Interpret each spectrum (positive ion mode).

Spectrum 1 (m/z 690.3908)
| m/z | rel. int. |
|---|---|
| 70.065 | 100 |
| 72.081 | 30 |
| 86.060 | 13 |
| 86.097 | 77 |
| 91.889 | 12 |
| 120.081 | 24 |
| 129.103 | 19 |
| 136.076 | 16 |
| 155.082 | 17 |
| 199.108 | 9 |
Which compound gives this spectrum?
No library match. Tentative formulas, best first: C43H52N3O5+, score 0.09. By mass alone: 155.082 C7H11N2O2+, 136.076 C8H10NO+, 129.103 C6H13N2O+, 120.081 C8H10N+, 86.097 C5H12N+, 86.060 C4H8NO+, 72.081 C4H10N+, 70.065 C4H8N+. Commonly read as 136.076 (tyrosine immonium), 120.081 (phenylalanine immonium), 86.097 (leucine or isoleucine immonium), though other structures fit. Retention time: 3.0 min.

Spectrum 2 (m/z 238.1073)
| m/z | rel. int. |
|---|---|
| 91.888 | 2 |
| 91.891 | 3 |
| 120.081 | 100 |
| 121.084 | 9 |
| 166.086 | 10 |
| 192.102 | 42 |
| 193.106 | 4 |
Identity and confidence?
Tentatively N-lactoyl-phenylalanine, CC(O)C(=O)NC(Cc1ccccc1)C(=O)O (C12H15NO4, [M+H]+). Retention time: 2.8 min.
Possible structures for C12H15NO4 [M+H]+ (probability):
N-lactoyl-phenylalanine, CC(O)C(=O)NC(Cc1ccccc1)C(=O)O 0.59
3-hydroxypropionyl phenylalanine, O=C(CCO)NC(Cc1ccccc1)C(=O)O 0.07
none of these 0.34
Peak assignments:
192.102 C11H14NO2+ (loss of CH2O2)
166.086 C9H12NO2+ (loss of C3H4O2)
120.081 C8H10N+ (loss of C4H6O4)

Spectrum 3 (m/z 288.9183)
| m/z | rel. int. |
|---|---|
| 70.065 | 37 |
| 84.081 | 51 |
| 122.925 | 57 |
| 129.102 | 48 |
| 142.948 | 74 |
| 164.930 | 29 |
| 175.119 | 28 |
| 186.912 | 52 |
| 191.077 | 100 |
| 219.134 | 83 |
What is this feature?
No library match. No confident formula. By mass alone: 84.081 C5H10N+, 70.065 C4H8N+. Commonly read as 84.081 (lysine or pipecolate immonium), 70.065 (proline immonium), though other structures fit. Retention time: 0.2 min.

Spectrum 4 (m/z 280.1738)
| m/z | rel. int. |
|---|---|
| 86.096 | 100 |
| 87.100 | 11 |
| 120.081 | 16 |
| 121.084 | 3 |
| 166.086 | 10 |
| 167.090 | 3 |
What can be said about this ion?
Ion formula probably C15H23N2O3+. What was isolated is the M+1 isotope of that ion. Retention time: 2.6 min.

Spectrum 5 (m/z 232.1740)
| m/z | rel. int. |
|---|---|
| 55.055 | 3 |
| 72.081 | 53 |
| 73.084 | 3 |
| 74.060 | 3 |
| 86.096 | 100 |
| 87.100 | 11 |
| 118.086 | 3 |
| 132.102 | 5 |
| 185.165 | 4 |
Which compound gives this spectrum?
[M+H]+ of C11H22N2O3; a weak lead is H-Ile-Val-OH, CCC(C)C(N)C(=O)NC(C(=O)O)C(C)C or something close to it. Likely class: Carboxylic acids and derivatives. What was isolated is the M+1 isotope of that ion. Retention time: 0.9 min.

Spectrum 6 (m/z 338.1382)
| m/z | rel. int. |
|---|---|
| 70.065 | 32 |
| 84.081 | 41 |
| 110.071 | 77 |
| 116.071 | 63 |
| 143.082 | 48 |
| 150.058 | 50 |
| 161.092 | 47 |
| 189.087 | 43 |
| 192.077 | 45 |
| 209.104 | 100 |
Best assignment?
The ion is C12H24N3O6S+. Likely class: Carboxylic acids and derivatives. Retention time: 0.4 min.
Peak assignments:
192.077 C9H10N3O2+ (loss of C3H14O4S)
189.087 C7H13N2O4+ (loss of C5H11NO2S)
161.092 C6H13N2O3+ (loss of C6H11NO3S)
150.058 C5H12NO2S+ (loss of C7H12N2O4)
143.082 C6H11N2O2+ (loss of C6H13NO4S)
116.071 C5H10NO2+
110.071 C5H8N3+
84.081 C5H10N+
70.065 C4H8N+

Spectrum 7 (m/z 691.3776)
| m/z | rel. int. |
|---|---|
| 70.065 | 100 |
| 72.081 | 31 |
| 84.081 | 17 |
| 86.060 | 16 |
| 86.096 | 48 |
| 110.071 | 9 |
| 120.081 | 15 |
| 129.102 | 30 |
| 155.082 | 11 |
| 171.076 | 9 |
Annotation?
Ion formula probably C32H51N8O9+. Retention time: 2.7 min.
Peak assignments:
171.076 C7H11N2O3+
155.082 C7H11N2O2+
129.102 C6H13N2O+
120.081 C8H10N+
110.071 C5H8N3+
86.096 C5H12N+
86.060 C4H8NO+
84.081 C5H10N+
72.081 C4H10N+
70.065 C4H8N+

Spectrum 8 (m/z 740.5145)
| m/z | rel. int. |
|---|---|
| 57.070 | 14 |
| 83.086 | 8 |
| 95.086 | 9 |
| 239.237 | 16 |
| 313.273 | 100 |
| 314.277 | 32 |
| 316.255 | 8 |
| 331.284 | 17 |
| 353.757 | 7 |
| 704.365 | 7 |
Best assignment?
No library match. No confident formula. By mass alone: 95.086 C7H11+, 83.086 C6H11+, 57.070 C4H9+. Retention time: 6.2 min.

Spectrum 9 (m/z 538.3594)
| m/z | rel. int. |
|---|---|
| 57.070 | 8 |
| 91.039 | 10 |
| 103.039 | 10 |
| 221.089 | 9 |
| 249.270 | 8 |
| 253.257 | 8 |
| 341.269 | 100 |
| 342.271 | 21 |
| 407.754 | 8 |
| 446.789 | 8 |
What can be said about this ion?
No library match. No confident formula. By mass alone: 103.039 C4H7O3+, 91.039 C3H7O3+, 57.070 C4H9+. Retention time: 6.1 min.

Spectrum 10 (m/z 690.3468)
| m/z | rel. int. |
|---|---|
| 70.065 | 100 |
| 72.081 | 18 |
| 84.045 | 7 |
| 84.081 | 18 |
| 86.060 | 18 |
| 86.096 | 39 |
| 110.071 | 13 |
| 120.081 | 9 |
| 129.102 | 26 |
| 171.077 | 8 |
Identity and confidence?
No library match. No confident formula. By mass alone: 171.077 C7H11N2O3+, 129.102 C6H13N2O+, 120.081 C8H10N+, 110.071 C5H8N3+, 86.096 C5H12N+, 86.060 C4H8NO+, 84.081 C5H10N+, 84.045 C4H6NO+, 72.081 C4H10N+, 70.065 C4H8N+. Commonly read as 86.096 (leucine or isoleucine immonium), 84.081 (lysine or pipecolate immonium), 70.065 (proline immonium), though other structures fit. Retention time: 2.5 min.

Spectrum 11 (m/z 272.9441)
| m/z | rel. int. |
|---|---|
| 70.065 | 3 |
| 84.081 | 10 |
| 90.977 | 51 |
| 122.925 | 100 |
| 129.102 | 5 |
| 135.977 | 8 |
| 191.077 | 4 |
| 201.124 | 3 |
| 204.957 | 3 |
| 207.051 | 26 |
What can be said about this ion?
Likely inorganic or metal-containing ion. Retention time: 0.2 min.

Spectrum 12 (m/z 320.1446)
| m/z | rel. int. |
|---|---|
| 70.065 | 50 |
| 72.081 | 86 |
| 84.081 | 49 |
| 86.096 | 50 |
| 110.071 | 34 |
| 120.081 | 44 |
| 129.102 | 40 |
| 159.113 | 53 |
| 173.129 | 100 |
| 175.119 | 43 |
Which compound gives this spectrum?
Ion formula probably C12H22N3O7+. Another ion of the same compound would help confirm this. Retention time: 0.3 min.
Peak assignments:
173.129 C8H17N2O2+ (loss of C4H5NO5)
159.113 C7H15N2O2+ (loss of C5H7NO5)
129.102 C6H13N2O+ (loss of C6H9NO6)
120.081 C8H10N+
110.071 C5H8N3+
86.096 C5H12N+
84.081 C5H10N+
72.081 C4H10N+
70.065 C4H8N+

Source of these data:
Organism or sample type: Bifidobacterium longum
Acquired on: Q Exactive
Preparation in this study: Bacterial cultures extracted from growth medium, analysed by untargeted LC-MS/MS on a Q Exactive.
Material: bacterial culture
Treatment: no bile acids (control)
Time: 72 h
Strain: G000007525 | Bifidobacterium longum subsp. longum 44B
Project: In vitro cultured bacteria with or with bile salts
Keywords: Bile acids, Mono-culture
